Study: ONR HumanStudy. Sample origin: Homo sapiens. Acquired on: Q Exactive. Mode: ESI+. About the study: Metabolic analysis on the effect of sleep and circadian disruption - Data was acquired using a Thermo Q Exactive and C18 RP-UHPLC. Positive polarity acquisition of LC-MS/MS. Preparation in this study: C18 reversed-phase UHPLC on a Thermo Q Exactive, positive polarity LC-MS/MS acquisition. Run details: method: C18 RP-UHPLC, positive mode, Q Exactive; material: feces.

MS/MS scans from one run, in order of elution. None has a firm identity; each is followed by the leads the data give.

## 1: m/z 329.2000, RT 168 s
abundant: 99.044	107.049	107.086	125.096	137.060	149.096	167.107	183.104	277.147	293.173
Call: Low-mass fragments fit 107.086 C8H11+. No confident formula. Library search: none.

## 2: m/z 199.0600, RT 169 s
abundant: 140.047 | less abundant: 95.049 [C6H7O+ loss of C3H4O4]	123.044 [C7H7O2+ loss of C2H4O3]	128.951	146.961	155.070 [C8H11O3+ loss of CO2] | low abundance: 88.968	135.945	141.050	158.961
Call: [M+H]+ of C9H10O5; a weak lead is Syringic acid, COc1cc(C(=O)O)cc(OC)c1O or something close to it. Class: Benzene and substituted derivatives. Estimated probability 0.55.
Possible structures for C9H10O5 [M+H]+ (probability): Syringic acid, COc1cc(C(=O)O)cc(OC)c1O (0.42) | 3-Hydroxy-4,5-dimethoxybenzoic acid, COc1cc(C(=O)O)cc(O)c1OC (0.18) | other (0.40)

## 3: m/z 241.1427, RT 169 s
abundant: 196.133 | less abundant: 95.085 [C7H11+ loss of C6H10O4]	99.044 [C5H7O2+ loss of C8H14O2]	101.060 [C5H9O2+ loss of C8H12O2]	121.101	139.112 [C9H15O+ loss of C4H6O3]	163.111 [C11H15O+ loss of C2H6O3]	168.138	181.050	181.122 [C11H17O2+ loss of C2H4O2]
Call: Best ion formula, uncertain: C13H21O4+. Estimated probability 0.87.
Possible structures for C13H20O4 [M+H]+ (probability): bis(prop-2-enyl) heptanedioate, C=CCOC(=O)CCCCCC(=O)OCC=C (0.04) | C#CCOC(=O)CCCCCCCCC(=O)O (in silico) (0.03) | 9-acetyloxynona-2,7-dienyl acetate, CC(=O)OCC=CCCCC=CCOC(C)=O (0.03) | other (0.90)

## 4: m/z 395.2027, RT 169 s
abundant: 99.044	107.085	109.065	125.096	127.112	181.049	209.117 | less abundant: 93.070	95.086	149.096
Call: Low-mass fragments fit 107.085 C8H11+, 95.086 C7H11+, 93.070 C7H9+. No confident formula. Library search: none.

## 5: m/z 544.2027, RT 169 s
abundant: 181.049 [C9H9O4+] | less abundant: 182.053	185.081 [C9H13O4+] | low abundance: 153.055 [C8H9O3+]	155.070 [C8H11O3+]	199.060 [C9H11O5+]	325.091 [C15H17O8+]	343.102
Call: [M+NH4]+ of C24H30O13; a weak lead is COc1cc(C(=O)OCC2OC(Oc3cc(OC)c(OC)c(OC)c3)C(O)C(O)C2O)cc(OC)c1O or something close to it. Class: Tannins. Estimated probability 0.53.
Possible structures for C24H30O13 [M+NH4]+ (probability): COc1cc(C(=O)OCC2OC(Oc3cc(OC)c(OC)c(OC)c3)C(O)C(O)C2O)cc(OC)c1O (0.38) | other (0.62)

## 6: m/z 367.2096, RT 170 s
abundant: 367.210 [C20H31O6+ (precursor)] | less abundant: 349.199 [C20H29O5+ loss of H2O] | low abundance: 95.049 [C6H7O+]	99.044 [C5H7O2+]	109.065 [C7H9O+]	123.080	183.102 [C10H15O3+ loss of C10H16O3]	229.074	251.088	350.202
Call: C20H31O6+; most likely C20H30O6 as [M+H]+. No structure assigned. This scan alone may not settle the call. Estimated probability 0.73.

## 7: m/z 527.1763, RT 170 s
abundant: 181.049 [C9H9O4+] | less abundant: 182.053	185.081 [C9H13O4+] | low abundance: 153.054 [C8H9O3+]	155.070 [C8H11O3+]	199.060 [C9H11O5+]	325.091 [C15H17O8+]
Call: [M+H]+ of C24H30O13; a weak lead is COc1cc(C(=O)OCC2OC(Oc3cc(OC)c(OC)c(OC)c3)C(O)C(O)C2O)cc(OC)c1O or something close to it. Class: Tannins. Estimated probability 0.53.
Possible structures for C24H30O13 [M+H]+ (probability): COc1cc(C(=O)OCC2OC(Oc3cc(OC)c(OC)c(OC)c3)C(O)C(O)C2O)cc(OC)c1O (0.12) | COc1cc(OC)c(OC2OC(COC(=O)c3cc(OC)c(O)c(OC)c3)C(O)C(O)C2O)c(OC)c1 (in silico) (0.04) | other (0.84)

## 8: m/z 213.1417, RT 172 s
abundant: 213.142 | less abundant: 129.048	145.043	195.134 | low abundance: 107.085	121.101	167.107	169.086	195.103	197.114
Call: Low-mass fragments fit 107.085 C8H11+. No confident formula. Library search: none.

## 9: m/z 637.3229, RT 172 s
abundant: 344.172 | less abundant: 343.165 [C19H23N2O4+]	345.176	637.322 [C34H45N4O8+ (precursor)] | low abundance: 183.065	271.143 [C16H19N2O2+]	469.257	512.239
Call: C34H45N4O8+; most likely C17H22N2O4 as [2M+H]+. No structure assigned. Another ion of the same compound would help confirm this. Estimated probability 0.73.

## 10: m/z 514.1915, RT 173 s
abundant: 151.039 [C8H7O3+] | less abundant: 133.101 [C10H13+]	137.096 [C9H13O+]	169.049 [C8H9O4+]	185.081 [C9H13O4+]	191.143 [C13H19O+]	209.154 [C13H21O2+] | low abundance: 127.039 [C6H7O3+]	152.042	295.080 [C14H15O7+]
Call: [M+NH4]+ of C23H28O12; a weak lead is COc1cc(C(=O)OCC2OC(Oc3cc(OC)c(OC)c(OC)c3)C(O)C(O)C2O)ccc1O or something close to it. Class: Tannins. Estimated probability 0.52.
Possible structures for C23H28O12 [M+NH4]+ (probability): COc1cc(C(=O)OCC2OC(Oc3cc(OC)c(OC)c(OC)c3)C(O)C(O)C2O)ccc1O (0.11) | other (0.89)

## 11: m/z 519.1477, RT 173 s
abundant: 519.147 [C23H28NaO12+ (precursor)] | less abundant: 145.088	151.041	181.049 [C9H9O4+] | low abundance: 89.060 [C4H9O2+]	109.066 [C7H9O+]	127.040	137.061	167.072	177.165
Call: [M+Na]+ of C23H28O12; a weak lead is COc1cc(C(=O)OCC2OC(OCCc3ccc(O)c(O)c3)C(O)C(O)C2O)cc(OC)c1O or something close to it. Estimated probability 0.51.

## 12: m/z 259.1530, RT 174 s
abundant: 121.101	139.112 [C9H15O+ loss of C4H8O4]	203.128 [C10H19O4+ loss of C3H4O]	225.148	259.153 [C13H23O5+ (precursor)] | less abundant: 69.070 [C5H9+ loss of C8H14O5]	81.070 [C6H9+ loss of C7H14O5]	93.070 [C7H9+ loss of C6H14O5]	97.101 [C7H13+ loss of C6H10O5]	123.117 [C9H15+ loss of C4H8O5]
Call: C13H23O5+; most likely C13H22O5 as [M+H]+. No structure assigned. This scan alone may not settle the call. Estimated probability 0.86.

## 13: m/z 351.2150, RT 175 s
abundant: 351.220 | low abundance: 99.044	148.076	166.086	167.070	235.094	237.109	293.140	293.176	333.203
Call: Precursor loses H2O to 333.203. No confident formula. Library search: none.

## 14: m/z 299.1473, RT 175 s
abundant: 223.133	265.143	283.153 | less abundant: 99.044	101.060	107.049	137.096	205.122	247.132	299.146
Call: Precursor loses C6H10O5 to 137.096. Formula candidates: C15H23O6+, score 0.51. If right, neutral C15H22O6, [M+H]+. If C15H23O6+: fragments: 223.133 C13H19O3+, 205.122 C13H17O2+, 137.096 C9H13O+, 107.049 C7H7O+, 101.060 C5H9O2+, 99.044 C5H7O2+. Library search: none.

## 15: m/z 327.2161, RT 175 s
abundant: 59.050 [C3H7O+] | less abundant: 71.049 [C4H7O+]	81.070 [C6H9+]	93.070 [C7H9+]	95.085 [C7H11+]	99.044 [C5H7O2+]	107.086 [C8H11+]	109.065 [C7H9O+]	123.080	125.096
Call: C18H31O5+; most likely C18H30O5 as [M+H]+. No structure assigned. Estimated probability 0.85.

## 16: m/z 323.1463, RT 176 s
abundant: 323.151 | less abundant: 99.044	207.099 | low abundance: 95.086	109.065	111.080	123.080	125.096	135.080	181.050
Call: Low-mass fragments fit 95.086 C7H11+. No confident formula. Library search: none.

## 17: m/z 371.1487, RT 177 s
abundant: 167.070 [C9H11O3+] | less abundant: 97.065 [C6H9O+]	107.049 [C7H7O+]	125.096	161.060 [C10H9O2+]	168.073	175.075 [C11H11O2+ loss of C10H12O4]	187.075 [C12H11O2+ loss of C9H12O4]	217.143	281.116 [C18H17O3+ loss of C3H6O3]
Call: Best ion formula, uncertain: C21H23O6+. Estimated probability 0.88.
Possible structures for C21H24O7 [M+H-H2O]+ (probability): Simulanol, COc1cc(C2Oc3c(OC)cc(C=CCO)cc3C2CO)cc(OC)c1O (0.20) | other (0.80)

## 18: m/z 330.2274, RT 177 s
abundant: 125.060 [C7H9O2+]	151.075 [C9H11O2+ loss of C8H21NO3]	167.143 [C11H19O+ loss of C6H13NO4]	213.112 [C11H17O4+ loss of C6H15NO]	277.179 [C17H25O3+ loss of 2 H2O + NH3] | less abundant: 107.085 [C8H11+]	109.101 [C8H13+]	137.060 [C8H9O2+ loss of C9H23NO3]	149.132 [C11H17+ loss of C6H15NO5]	195.105
Call: C17H32NO5+; most likely C17H28O5 as [M+NH4]+. No structure assigned. Estimated probability 0.87.

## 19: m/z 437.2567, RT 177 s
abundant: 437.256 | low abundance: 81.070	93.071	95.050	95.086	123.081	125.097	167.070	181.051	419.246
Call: Precursor loses H2O to 419.246. Low-mass fragments fit 95.086 C7H11+, 93.071 C7H9+, 81.070 C6H9+. Formula candidates: C25H33N4O3+, score 0.09. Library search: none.

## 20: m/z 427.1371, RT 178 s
abundant: 427.138 [C21H24NaO8+ (precursor)] | less abundant: 99.044 [C5H7O2+]	125.096	167.072	230.055	232.070 | low abundance: 95.049 [C6H7O+]	109.065 [C7H9O+]	123.081	135.081 [C9H11O+]
Call: C21H24NaO8+; most likely C21H24O8 as [M+Na]+. No structure assigned. This scan alone may not settle the call. Estimated probability 0.90.
Possible structures for C21H24O8 [M+Na]+ (probability): COC(=O)C=Cc1ccc(OC(CO)C(O)c2ccc(O)c(OC)c2)c(OC)c1 (0.06) | armaosigenin, COc1cc(C(O)C(CO)Oc2c(OC)cc(C=CC=O)cc2OC)ccc1O (0.04) | other (0.90)

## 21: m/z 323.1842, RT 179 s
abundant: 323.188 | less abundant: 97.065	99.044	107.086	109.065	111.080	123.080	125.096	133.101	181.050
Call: Formula candidates: C18H27O5+, score 0.59. If right, neutral C18H26O5, [M+H]+. If C18H27O5+: fragment formulas: 181.050 C9H9O4+, 133.101 C10H13+, 111.080 C7H11O+, 109.065 C7H9O+, 107.086 C8H11+, 99.044 C5H7O2+, 97.065 C6H9O+. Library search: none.

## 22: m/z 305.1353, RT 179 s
abundant: 305.135 [C15H22NaO5+ (precursor)] | less abundant: 99.044 [C5H7O2+]	151.039 [C8H7O3+ loss of C7H15NaO2] | low abundance: 81.070 [C6H9+]	85.029 [C4H5O2+]	95.085 [C7H11+]	109.065 [C7H9O+ loss of C8H13NaO4]	123.080	127.039 [C6H7O3+ loss of C9H15NaO2]	181.050 [C9H9O4+ loss of C6H13NaO]
Call: C15H22NaO5+; most likely C15H22O5 as [M+Na]+. No structure assigned. This scan alone may not settle the call. Estimated probability 0.87.

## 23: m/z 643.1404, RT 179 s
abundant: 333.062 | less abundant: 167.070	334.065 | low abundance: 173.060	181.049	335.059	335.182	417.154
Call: Tentatively Sulfadimethoxine, COc1cc(NS(=O)(=O)c2ccc(N)cc2)nc(OC)n1 (C12H14N4O4S, [2M+Na]+). Class: Benzene and substituted derivatives. Another ion of the same compound would help confirm this. Estimated probability 0.64.

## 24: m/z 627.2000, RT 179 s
abundant: 205.047 [C9H10NaO4+] | less abundant: 89.060 [C4H9O2+]	167.073	181.049 [C9H9O4+]	206.051	207.066 [C11H11O4+]	627.205 [C30H36NaO13+ (precursor)] | low abundance: 133.086 [C6H13O3+]	161.062	191.071 [C11H11O3+]
Call: Best ion formula, uncertain: C30H36NaO13+. Another ion of the same compound would help confirm this. Estimated probability 0.69.

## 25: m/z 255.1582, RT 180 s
abundant: 169.086 [C9H13O3+ loss of C5H10O] | less abundant: 123.081	141.091 [C8H13O2+ loss of C6H10O2]	151.075 [C9H11O2+ loss of C5H12O2]	170.089	209.154 [C13H21O2+ loss of CH2O2] | low abundance: 81.070 [C6H9+ loss of C8H14O4]	95.085 [C7H11+ loss of C7H12O4]	213.923	255.159 [C14H23O4+ (precursor)]
Call: C14H23O4+; most likely C14H22O4 as [M+H]+. No structure assigned. Estimated probability 0.89.

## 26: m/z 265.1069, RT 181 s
abundant: 165.091 [C10H13O2+ loss of C4H4O3] | less abundant: 151.076 [C9H11O2+ loss of C5H6O3]	161.096 [C11H13O+ loss of C3H4O4]	165.055 [C9H9O3+ loss of C5H8O2]	166.098	176.083	180.078	191.107 [C12H15O2+ loss of C2H2O3]	194.094	208.073
Call: C14H17O5+; most likely C14H16O5 as [M+H]+. No structure assigned. Estimated probability 0.75.

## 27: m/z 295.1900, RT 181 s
abundant: 71.049 [C4H7O+]	93.070 [C7H9+]	95.085 [C7H11+]	107.085 [C8H11+ loss of C9H16O4]	125.060 [C7H9O2+ loss of C10H18O2]	149.133 [C11H17+ loss of C6H10O4]	167.143 [C11H19O+ loss of C6H8O3]	209.117 [C12H17O3+ loss of C5H10O]	211.076	279.141
Call: C17H27O4+; most likely C17H26O4 as [M+H]+. No structure assigned. Estimated probability 0.72.

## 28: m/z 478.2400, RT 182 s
abundant: 85.028 [C4H5O2+]	281.153 [C19H21O2+ loss of C6H15NO6] | less abundant: 107.049 [C7H7O+]	127.039 [C6H7O3+]	133.065 [C9H9O+]	145.050 [C6H9O4+]	147.080 [C10H11O+]	187.112 [C13H15O+]	211.076 [C14H11O2+]	282.156
Call: [M+NH4]+ of C25H32O8; a weak lead is Aceroside I, OCC1OC(Oc2ccc3cc2Oc2ccc(cc2)CCC(O)CCCC3)C(O)C(O)C1O or something close to it. Estimated probability 0.52.
Possible structures for C25H32O8 [M+NH4]+ (probability): Aceroside I, OCC1OC(Oc2ccc3cc2Oc2ccc(cc2)CCC(O)CCCC3)C(O)C(O)C1O (0.20) | Aceroside B1, OCC1OC(Oc2ccc3cc2Oc2ccc(cc2)CCCCC(O)CC3)C(O)C(O)C1O (0.10) | OCC1OC(Oc2cc3ccc2Oc2ccc(cc2)CCC(O)CCCC3)C(O)C(O)C1O (0.03) | other (0.67)

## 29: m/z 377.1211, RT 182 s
abundant: 151.039 [C8H7O3+]	178.062 | less abundant: 125.060 [C7H9O2+]	125.096	153.055 [C8H9O3+]	167.070 [C9H11O3+]	179.068	181.050 [C9H9O4+ loss of C10H12O4]	195.065 [C10H11O4+ loss of C9H10O4]	196.073
Call: C19H21O8+; most likely C19H20O8 as [M+H]+. No structure assigned. Estimated probability 0.82.

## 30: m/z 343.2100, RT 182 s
abundant: 181.050 [C9H9O4+ loss of C9H22O2] | less abundant: 59.050 [C3H7O+]	83.049 [C5H7O+]	85.028 [C4H5O2+]	99.044 [C5H7O2+]	125.096	127.075 [C7H11O2+]	163.112 [C11H15O+ loss of C7H16O5]	182.053	309.174
Call: C18H31O6+; most likely C18H30O6 as [M+H]+. No structure assigned. Estimated probability 0.78.

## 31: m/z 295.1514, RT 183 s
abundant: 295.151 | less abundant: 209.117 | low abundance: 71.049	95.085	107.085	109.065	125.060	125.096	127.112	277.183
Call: Reads as inorganic or metal-containing ion. This scan alone may not settle the call. Estimated probability 0.69.

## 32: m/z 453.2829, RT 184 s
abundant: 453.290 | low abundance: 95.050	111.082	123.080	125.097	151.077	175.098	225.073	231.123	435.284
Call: Low-mass fragments fit 111.082 C7H11O+, 95.050 C6H7O+. No confident formula. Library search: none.

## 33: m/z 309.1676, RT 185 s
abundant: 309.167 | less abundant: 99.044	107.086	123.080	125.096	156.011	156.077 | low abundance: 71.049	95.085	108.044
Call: Low-mass fragments fit 107.086 C8H11+, 95.085 C7H11+. No confident formula. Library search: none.

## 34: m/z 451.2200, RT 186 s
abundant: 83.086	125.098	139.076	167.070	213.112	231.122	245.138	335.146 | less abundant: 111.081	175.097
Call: Low-mass fragments fit 83.086 C6H11+. No confident formula. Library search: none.
